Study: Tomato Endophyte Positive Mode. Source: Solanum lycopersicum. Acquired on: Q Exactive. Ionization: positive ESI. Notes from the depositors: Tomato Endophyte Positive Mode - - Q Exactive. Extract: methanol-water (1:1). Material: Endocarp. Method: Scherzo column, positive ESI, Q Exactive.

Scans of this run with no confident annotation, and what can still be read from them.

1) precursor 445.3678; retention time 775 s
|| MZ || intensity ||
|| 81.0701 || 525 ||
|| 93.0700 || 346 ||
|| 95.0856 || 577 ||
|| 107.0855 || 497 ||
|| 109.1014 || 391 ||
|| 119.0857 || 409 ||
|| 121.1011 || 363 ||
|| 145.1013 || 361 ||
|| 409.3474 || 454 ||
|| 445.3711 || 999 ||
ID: Losses from the precursor: 2 H2O to 409.3474. Tentative formulas, best first: C29H49O3+ (91% of fragment height). If C29H49O3+: main product ions: 409.3474 C29H45O+, 145.1013 C11H13+, 121.1011 C9H13+, 119.0857 C9H11+, 109.1014 C8H13+, 107.0855 C8H11+, 95.0856 C7H11+, 93.0700 C7H9+, 81.0701 C6H9+. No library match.

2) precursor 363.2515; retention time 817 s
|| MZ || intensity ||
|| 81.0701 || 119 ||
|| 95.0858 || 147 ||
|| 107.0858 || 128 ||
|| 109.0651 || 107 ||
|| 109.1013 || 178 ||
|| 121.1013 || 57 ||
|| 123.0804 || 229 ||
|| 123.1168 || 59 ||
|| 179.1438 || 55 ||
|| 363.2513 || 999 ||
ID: Tentative composition C20H36NaO4+.
Peak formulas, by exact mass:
81.0701 C6H9+
95.0858 C7H11+
107.0858 C8H11+
109.0651 C7H9O+
109.1013 C8H13+
121.1013 C9H13+
123.0804 C8H11O+
123.1168 C9H15+
179.1438 C12H19O+
363.2513 precursor

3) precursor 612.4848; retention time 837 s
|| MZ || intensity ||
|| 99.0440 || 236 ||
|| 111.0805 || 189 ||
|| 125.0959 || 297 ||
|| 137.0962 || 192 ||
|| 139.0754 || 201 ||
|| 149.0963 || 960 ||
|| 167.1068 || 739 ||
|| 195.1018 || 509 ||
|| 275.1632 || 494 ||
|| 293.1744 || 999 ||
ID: Tentative formulas, best first: C35H66NO7+ (96% of fragment height). The first would be C35H62O7 as [M+NH4]+. If C35H66NO7+: fragment formulas: 293.1744 C17H25O4+, 275.1632 C17H23O3+, 195.1018 C11H15O3+, 167.1068 C10H15O2+, 149.0963 C10H13O+, 139.0754 C8H11O2+, 137.0962 C9H13O+, 125.0959 C8H13O+, 111.0805 C7H11O+, 99.0440 C5H7O2+. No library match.

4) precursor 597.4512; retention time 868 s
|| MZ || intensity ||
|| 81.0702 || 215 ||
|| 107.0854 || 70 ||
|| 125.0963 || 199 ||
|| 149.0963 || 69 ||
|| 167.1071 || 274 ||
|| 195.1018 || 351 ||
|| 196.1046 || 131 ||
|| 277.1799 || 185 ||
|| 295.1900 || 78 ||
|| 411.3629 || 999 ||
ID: Tentative formulas, best first: C38H61O5+ (91% of fragment height). If C38H61O5+: assigned ions: 411.3629 C29H47O+, 295.1900 C17H27O4+, 277.1799 C17H25O3+, 195.1018 C11H15O3+, 167.1071 C10H15O2+, 149.0963 C10H13O+, 125.0963 C8H13O+, 107.0854 C8H11+, 81.0702 C6H9+. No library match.

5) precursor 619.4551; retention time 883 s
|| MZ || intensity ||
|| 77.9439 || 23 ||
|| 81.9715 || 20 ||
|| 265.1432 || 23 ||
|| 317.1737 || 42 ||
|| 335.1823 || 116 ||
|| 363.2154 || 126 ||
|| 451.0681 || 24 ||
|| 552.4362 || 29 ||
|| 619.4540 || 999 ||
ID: Tentative formulas, best first: C35H64NaO7+ (73% of fragment height). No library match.

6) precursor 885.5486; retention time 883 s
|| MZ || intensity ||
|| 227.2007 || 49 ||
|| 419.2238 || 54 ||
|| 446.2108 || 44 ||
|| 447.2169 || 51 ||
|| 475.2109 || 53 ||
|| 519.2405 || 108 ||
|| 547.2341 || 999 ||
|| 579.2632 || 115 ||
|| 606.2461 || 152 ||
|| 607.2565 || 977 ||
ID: [M+H]+ of C55H72N4O6; a weak lead is Pheophytin-b, C=Cc1c(C)c2cc3nc(c4c5[nH]c(cc6nc(cc1[nH]2)C(C=O)=C6CC)c(C)c5C(=O)C4C(=O)OC)C(CCC(=O)OCC=C(C)CCCC(C)CCCC(C)CCCC(C)C)C3C or something close to it. Class: Tetrapyrroles and derivatives.
Possible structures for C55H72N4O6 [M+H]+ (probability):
Pheophytin-b, C=Cc1c(C)c2cc3nc(c4c5[nH]c(cc6nc(cc1[nH]2)C(C=O)=C6CC)c(C)c5C(=O)C4C(=O)OC)C(CCC(=O)OCC=C(C)CCCC(C)CCCC(C)CCCC(C)C)C3C (65%)
none of these (35%)
Peak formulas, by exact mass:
227.2007 C14H27O2+
446.2108 C31H28NO2+
475.2109 C29H31O6+
519.2405 C32H31N4O3+
547.2341 C33H31N4O4+
579.2632 C34H35N4O5+
606.2461 C35H34N4O6+•
607.2565 C35H35N4O6+

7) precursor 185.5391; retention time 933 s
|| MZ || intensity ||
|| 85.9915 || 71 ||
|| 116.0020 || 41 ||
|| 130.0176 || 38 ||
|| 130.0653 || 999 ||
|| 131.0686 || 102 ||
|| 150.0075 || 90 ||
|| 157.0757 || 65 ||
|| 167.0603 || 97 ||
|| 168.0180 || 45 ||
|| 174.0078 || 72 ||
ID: Formula: undetermined. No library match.

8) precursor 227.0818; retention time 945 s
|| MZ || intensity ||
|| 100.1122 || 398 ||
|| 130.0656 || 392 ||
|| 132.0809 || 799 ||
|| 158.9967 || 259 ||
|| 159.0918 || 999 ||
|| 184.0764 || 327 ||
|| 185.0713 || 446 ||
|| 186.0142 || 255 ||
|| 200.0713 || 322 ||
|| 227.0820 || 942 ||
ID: Losses from the precursor: HCN to 200.0713, C2H2O to 185.0713, HNCO to 184.0764. Tentative formulas, best first: C13H11N2O2+ (65% of fragment height). The first would be C13H10N2O2 as [M+H]+. If C13H11N2O2+: main product ions: 200.0713 C12H10NO2+, 185.0713 C11H9N2O+, 184.0764 C12H10NO+, 130.0656 C9H8N+. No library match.

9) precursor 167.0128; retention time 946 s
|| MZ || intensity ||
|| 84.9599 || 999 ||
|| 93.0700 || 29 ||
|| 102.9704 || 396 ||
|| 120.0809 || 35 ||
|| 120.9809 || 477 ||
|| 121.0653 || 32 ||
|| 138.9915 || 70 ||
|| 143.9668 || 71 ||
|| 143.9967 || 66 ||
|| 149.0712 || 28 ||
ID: Likely inorganic or metal-containing ion.
